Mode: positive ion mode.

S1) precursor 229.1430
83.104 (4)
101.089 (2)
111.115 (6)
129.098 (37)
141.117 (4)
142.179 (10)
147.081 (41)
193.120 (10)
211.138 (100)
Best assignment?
C12H21O4+; most likely C12H20O4 as [M+H]+. No structure assigned. Some main peaks are unassigned, so the spectrum may be mixed. Elutes at 262 s.

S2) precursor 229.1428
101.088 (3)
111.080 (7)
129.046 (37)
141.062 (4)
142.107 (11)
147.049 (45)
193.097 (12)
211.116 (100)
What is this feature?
Best ion formula, uncertain: C12H21O4+. A better scan would help confirm this. Some main peaks are unassigned, so the spectrum may be mixed. Elutes at 263 s.

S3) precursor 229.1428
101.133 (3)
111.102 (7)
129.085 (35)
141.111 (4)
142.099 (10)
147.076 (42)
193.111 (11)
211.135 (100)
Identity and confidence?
Best ion formula, uncertain: C12H21O4+. A better scan would help confirm this. Elutes at 264 s.

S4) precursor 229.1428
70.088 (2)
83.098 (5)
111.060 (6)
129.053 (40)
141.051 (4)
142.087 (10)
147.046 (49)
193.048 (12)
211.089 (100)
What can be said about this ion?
Best ion formula, uncertain: C12H21O4+. A better scan would help confirm this. Some main peaks are unassigned, so the spectrum may be mixed. Elutes at 265 s.

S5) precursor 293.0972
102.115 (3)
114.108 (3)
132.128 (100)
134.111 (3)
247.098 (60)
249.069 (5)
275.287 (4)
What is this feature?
Best ion formula, uncertain: C10H17N2O8+. Another ion of the same compound would help confirm this. Some main peaks are unassigned, so the spectrum may be mixed. Elutes at 266 s.

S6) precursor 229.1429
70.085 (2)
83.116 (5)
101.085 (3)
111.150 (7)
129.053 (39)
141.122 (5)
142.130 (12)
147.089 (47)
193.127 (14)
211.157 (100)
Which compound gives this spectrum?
Best ion formula, uncertain: C12H21O4+. A better scan would help confirm this. Some main peaks are unassigned, so the spectrum may be mixed. Elutes at 266 s.

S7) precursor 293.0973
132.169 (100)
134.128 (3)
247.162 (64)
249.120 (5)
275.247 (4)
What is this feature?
Best ion formula, uncertain: C10H17N2O8+. Another ion of the same compound would help confirm this. Some main peaks are unassigned, so the spectrum may be mixed. Elutes at 266 s.

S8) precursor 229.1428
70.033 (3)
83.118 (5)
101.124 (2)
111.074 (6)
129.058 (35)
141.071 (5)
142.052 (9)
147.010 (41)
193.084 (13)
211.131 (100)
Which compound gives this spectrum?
Best ion formula, uncertain: C12H21O4+. A better scan would help confirm this. (p = 0.70). Elutes at 267 s.
Peak formulas, by exact mass: 141.071 C11H9+; 211.131 C12H19O3+

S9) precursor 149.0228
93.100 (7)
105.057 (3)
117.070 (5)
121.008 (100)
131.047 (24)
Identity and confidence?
Best ion formula, uncertain: C8H5O3+. A better scan would help confirm this. Some main peaks are unassigned, so the spectrum may be mixed. Elutes at 268 s.

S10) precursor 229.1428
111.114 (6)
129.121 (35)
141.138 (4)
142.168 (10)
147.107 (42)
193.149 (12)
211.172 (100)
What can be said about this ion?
Best ion formula, uncertain: C12H21O4+. A better scan would help confirm this. Some main peaks are unassigned, so the spectrum may be mixed. Elutes at 268 s.

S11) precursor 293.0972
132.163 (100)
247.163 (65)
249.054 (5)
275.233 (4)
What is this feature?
Best ion formula, uncertain: C10H17N2O8+. Another ion of the same compound would help confirm this. Some main peaks are unassigned, so the spectrum may be mixed. Elutes at 269 s.

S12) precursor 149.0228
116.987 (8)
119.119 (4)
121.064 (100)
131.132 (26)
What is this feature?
Best ion formula, uncertain: C8H5O3+. A better scan would help confirm this. Some main peaks are unassigned, so the spectrum may be mixed. Elutes at 269 s.

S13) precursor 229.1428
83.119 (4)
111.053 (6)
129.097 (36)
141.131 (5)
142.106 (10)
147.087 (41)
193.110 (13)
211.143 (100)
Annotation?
Best ion formula, uncertain: C12H21O4+. A better scan would help confirm this. Some main peaks are unassigned, so the spectrum may be mixed. Elutes at 270 s.

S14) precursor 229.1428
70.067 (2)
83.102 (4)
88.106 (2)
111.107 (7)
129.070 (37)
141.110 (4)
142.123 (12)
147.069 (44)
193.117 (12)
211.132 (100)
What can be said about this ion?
C12H21O4+; most likely C12H20O4 as [M+H]+. No structure assigned. (p = 0.72). Elutes at 271 s.
Peak formulas, by exact mass: 129.070 C10H9+; 211.132 C12H19O3+

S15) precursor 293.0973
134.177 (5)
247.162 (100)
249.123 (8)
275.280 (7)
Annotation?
Best ion formula, uncertain: C10H17N2O8+. Another ion of the same compound would help confirm this. Some main peaks are unassigned, so the spectrum may be mixed. Elutes at 271 s.

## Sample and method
Sample origin: Homo sapiens
Acquired on: LTQ Orbitrap Velos (Thermo Scientific)
Study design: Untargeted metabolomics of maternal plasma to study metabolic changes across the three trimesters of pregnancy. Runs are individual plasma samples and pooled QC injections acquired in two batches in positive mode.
Material: maternal plasma
Study: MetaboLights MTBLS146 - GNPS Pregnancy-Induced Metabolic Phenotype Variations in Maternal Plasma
